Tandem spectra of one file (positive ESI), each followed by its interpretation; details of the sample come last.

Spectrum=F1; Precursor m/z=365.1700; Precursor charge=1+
(84.012 603)
(138.055 2534)
(146.190 662)
(146.982 4641) <C2H5NaO4P+>
(247.071 2790) <C8H17NaO5P+>
(249.143 752)
(265.082 3247) <C8H19NaO6P+>
(353.203 633)
(365.169 9999) <C14H31NaO7P+ precursor>
C14H31NaO7P+; most likely C14H31O7P as [M+Na]+. No structure assigned. RT = 284 s.
Ranked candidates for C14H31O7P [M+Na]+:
- 0.45 bis(2-butoxyethyl) 2-hydroxyethyl phosphate, CCCCOCCOP(=O)(OCCO)OCCOCCCC
- 0.55 something else

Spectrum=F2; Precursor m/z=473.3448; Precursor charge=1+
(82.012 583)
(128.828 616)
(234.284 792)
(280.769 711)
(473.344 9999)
Tentative composition C24H50NaO7+. This ion alone may not settle the call. RT = 420 s

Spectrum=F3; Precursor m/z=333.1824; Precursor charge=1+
(58.066 660)
(91.054 3757) <C7H7+>
(240.271 655)
(268.873 735)
(293.188 556)
(333.181 9999) <C18H30KO3+ precursor>
Tentative composition C18H30KO3+. This ion alone may not settle the call. RT = 420 s

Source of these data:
MS platform: Q Exactive
Method: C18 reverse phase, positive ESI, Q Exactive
Run type: blank
Title: ABX 3D Mouse Plates 17-21
